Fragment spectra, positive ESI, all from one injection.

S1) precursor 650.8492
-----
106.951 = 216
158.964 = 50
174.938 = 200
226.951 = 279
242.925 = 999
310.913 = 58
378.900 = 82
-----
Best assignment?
Likely inorganic or metal-containing ion. Confidence 0.80. It comes off at 1.8 min.

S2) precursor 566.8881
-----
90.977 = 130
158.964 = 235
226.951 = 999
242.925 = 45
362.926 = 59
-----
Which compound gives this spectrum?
Likely inorganic or metal-containing ion. Confidence 0.80. It comes off at 1.8 min.

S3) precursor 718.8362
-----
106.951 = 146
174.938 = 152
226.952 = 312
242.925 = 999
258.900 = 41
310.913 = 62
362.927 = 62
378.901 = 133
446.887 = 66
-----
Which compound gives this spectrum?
Reads as salt cluster ion (C10H10O20Na10K+). Confidence 0.83. It comes off at 1.8 min.

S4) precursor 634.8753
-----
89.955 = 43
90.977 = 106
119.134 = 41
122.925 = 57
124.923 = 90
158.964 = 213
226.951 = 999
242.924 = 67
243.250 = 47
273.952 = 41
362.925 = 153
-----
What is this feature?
Likely inorganic or metal-containing ion. Confidence 0.80. It comes off at 1.8 min.

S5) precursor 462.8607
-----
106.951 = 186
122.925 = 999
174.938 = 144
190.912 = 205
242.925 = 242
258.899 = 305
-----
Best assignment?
Likely inorganic or metal-containing ion. Confidence 0.80. It comes off at 1.8 min.

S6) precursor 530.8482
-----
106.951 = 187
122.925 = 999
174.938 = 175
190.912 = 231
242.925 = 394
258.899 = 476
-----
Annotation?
Likely inorganic or metal-containing ion. Confidence 0.80. It comes off at 1.8 min.

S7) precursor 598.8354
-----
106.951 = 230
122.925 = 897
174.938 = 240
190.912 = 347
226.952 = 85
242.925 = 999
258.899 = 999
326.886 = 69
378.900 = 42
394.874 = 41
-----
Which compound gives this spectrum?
Likely inorganic or metal-containing ion. Confidence 0.80. It comes off at 1.8 min.

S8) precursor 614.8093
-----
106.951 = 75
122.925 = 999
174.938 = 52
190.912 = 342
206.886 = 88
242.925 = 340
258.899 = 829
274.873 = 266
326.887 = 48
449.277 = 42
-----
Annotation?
Likely inorganic or metal-containing ion. Confidence 0.80. It comes off at 1.8 min.

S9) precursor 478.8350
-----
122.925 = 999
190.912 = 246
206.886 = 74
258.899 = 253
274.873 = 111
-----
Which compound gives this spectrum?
Likely inorganic or metal-containing ion. Confidence 0.80. It comes off at 1.8 min.

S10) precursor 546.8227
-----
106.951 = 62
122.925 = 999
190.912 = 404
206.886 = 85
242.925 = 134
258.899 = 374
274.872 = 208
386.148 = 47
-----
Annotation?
Likely inorganic or metal-containing ion. Confidence 0.80. It comes off at 1.8 min.

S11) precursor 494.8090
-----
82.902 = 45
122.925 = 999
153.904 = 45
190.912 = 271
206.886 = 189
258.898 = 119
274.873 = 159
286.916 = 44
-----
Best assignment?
Likely inorganic or metal-containing ion. Confidence 0.80. It comes off at 1.8 min.

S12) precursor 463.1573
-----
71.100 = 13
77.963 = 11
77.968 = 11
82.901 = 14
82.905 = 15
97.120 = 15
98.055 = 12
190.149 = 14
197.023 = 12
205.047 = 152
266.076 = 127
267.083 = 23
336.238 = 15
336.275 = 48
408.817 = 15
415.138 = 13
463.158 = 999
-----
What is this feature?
[M+Na]+ of C21H28O10; best candidate, uncertain: COc1cc(C(O)C(CO)Oc2c(OC)cc(C(O)C(O)CO)cc2OC)ccc1O. A better scan would help confirm this. Confidence 0.58. It comes off at 3.6 min.
Peak assignments: m/z 463.158 precursor; m/z 415.138 C20H24NaO8+ (loss of CH4O2); m/z 267.083 C11H16NaO6+; m/z 266.076 C11H15NaO6+•; m/z 205.047 C9H10NaO4+
Possible structures for C21H28O10 [M+Na]+ (probability): COc1cc(C(O)C(CO)Oc2c(OC)cc(C(O)C(O)CO)cc2OC)ccc1O (0.58); none of these (0.42)

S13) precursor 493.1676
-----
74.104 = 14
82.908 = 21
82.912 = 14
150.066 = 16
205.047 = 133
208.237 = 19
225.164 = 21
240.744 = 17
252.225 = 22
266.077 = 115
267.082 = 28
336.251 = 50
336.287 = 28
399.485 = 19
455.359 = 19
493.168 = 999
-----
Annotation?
Likely formula C22H30O11 ([M+Na]+, ion C22H30NaO11+). A better scan would help confirm this. Confidence 0.91. It comes off at 3.8 min.
Peak assignments: m/z 493.168 precursor; m/z 266.077 C11H15NaO6+•; m/z 225.164 C17H21+; m/z 205.047 C9H10NaO4+
Possible structures for C22H30O11 [M+Na]+ (probability): COc1cc(C(O)C(CO)Oc2c(OC)cc(C(O)C(O)CO)cc2OC)cc(OC)c1O (in silico) (0.16); none of these (0.84)

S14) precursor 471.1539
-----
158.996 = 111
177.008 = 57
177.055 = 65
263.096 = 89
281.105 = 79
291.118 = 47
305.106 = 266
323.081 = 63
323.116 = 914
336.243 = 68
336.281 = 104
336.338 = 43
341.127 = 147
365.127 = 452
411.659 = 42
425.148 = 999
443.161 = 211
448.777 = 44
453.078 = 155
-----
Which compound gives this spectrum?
Precursor loses CO to 443.161, CH2O2 to 425.148. Candidate ion formulas, none certain: C18H31O12S+, score 0.28; C19H27N4O8S+, score 0.10. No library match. It comes off at 3.9 min.

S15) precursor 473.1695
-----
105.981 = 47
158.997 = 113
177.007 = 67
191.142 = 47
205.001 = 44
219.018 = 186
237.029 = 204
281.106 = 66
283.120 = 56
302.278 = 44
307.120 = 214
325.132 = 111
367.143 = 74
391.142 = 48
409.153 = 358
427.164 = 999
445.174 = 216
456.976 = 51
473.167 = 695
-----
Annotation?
Precursor loses CO to 445.174, CH2O2 to 427.164, CH2O2 + H2O to 409.153. Candidate ion formulas, none certain: C19H29N4O8S+, score 0.11. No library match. It comes off at 4.0 min.

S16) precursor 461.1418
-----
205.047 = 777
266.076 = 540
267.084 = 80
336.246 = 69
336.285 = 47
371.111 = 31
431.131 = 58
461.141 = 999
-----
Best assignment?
Likely formula C21H26O10 ([M+Na]+, ion C21H26NaO10+). Confidence 0.87. It comes off at 4.0 min.
Peak assignments: m/z 461.141 precursor; m/z 431.131 C20H24NaO9+ (loss of CH2O); m/z 371.111 C18H20NaO7+ (loss of C3H6O3); m/z 267.084 C11H16NaO6+; m/z 266.076 C11H15NaO6+•; m/z 205.047 C9H10NaO4+
Possible structures for C21H26O10 [M+Na]+ (probability): COc1cc(C(=O)C(CO)Oc2c(OC)cc(C(O)C(O)CO)cc2OC)ccc1O (in silico) (0.23); none of these (0.77)

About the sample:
Source: Psorothamnus spinosus
Mass spectrometer: Orbitrap Fusion
Study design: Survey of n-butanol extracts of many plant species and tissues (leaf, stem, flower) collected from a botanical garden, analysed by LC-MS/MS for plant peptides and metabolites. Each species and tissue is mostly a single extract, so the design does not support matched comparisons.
Setting: botanical garden, adult live plants
Study: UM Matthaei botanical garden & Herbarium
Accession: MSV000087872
